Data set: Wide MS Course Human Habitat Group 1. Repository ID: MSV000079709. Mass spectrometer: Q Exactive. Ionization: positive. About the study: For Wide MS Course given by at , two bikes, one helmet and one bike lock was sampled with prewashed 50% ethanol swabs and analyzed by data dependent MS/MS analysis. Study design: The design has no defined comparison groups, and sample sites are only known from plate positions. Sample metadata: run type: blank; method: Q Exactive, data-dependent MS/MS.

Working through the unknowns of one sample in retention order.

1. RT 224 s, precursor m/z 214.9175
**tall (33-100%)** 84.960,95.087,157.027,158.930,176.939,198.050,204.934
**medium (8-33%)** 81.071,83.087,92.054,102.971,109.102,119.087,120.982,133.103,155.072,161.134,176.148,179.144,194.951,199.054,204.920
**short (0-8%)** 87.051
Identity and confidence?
Likely inorganic or metal-containing ion. This scan alone may not settle the call.

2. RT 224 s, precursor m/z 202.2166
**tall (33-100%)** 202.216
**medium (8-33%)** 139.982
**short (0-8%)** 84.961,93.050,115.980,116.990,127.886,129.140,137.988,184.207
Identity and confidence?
Best ion formula, uncertain: C12H28NO+.

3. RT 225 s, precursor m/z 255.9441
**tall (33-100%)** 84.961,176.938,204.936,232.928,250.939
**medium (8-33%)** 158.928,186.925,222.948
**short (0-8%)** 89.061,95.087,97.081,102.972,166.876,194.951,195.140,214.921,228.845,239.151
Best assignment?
Likely inorganic or metal-containing ion.

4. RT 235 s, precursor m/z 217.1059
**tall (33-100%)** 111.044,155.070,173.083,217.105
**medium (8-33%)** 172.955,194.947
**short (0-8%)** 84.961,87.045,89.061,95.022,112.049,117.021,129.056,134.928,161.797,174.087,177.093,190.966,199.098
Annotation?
Best ion formula, uncertain: C9H14N4NaO+. The call may need more than this one scan.

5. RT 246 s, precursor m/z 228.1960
**tall (33-100%)** 81.071 [C6H9+],83.087,95.086 [C7H11+],109.102 [C8H13+],175.151
**medium (8-33%)** 93.070 [C7H9+],96.090,97.066,97.102 [C7H13+],107.087,111.082,119.086 [C9H11+],123.118,133.101 [C10H13+ loss of C3H13NO2],137.098,147.119,149.134,151.150,176.154,193.159 [C13H21O+ loss of H2O + NH3],211.172,212.069,228.198 [precursor]
**short (0-8%)** 84.961,85.066 [C5H9O+],91.056,99.082,105.071 [C8H9+],110.106,121.103,123.082 [C8H11O+],135.118 [C10H15+ loss of C3H11NO2],148.089,151.113,194.165,213.073
Identity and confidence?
The ion is C13H26NO2+. This scan alone may not settle the call.

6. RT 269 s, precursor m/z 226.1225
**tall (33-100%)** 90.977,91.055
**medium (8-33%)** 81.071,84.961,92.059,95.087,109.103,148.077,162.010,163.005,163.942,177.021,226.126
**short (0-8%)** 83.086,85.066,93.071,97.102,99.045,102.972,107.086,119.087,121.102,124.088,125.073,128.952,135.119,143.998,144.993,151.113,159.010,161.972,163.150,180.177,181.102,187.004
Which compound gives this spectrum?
The ion is C15H16NO+. This scan alone may not settle the call.

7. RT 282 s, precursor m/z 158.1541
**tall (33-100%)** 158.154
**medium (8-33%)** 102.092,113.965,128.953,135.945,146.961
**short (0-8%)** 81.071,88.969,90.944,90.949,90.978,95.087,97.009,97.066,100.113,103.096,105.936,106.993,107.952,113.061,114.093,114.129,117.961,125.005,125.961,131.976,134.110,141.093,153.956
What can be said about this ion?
Best ion formula, uncertain: C9H20NO+.

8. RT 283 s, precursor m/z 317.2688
**tall (33-100%)** 113.060 [C6H9O2+]
**medium (8-33%)** 81.071 [C6H9+],83.087,95.087,97.102 [C7H13+],109.103 [C8H13+],111.118 [C8H15+],121.102 [C9H13+],133.103 [C10H13+],245.230,263.241,301.182
**short (0-8%)** 107.087 [C8H11+],111.082,119.087 [C9H11+],123.118 [C9H15+],135.118 [C10H15+],147.119,149.134 [C11H17+],150.103,161.135,231.141,246.209,246.233,256.266,264.244,273.188,299.173
Annotation?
Best ion formula, uncertain: C18H37O4+. Another ion of the same compound would help confirm this.
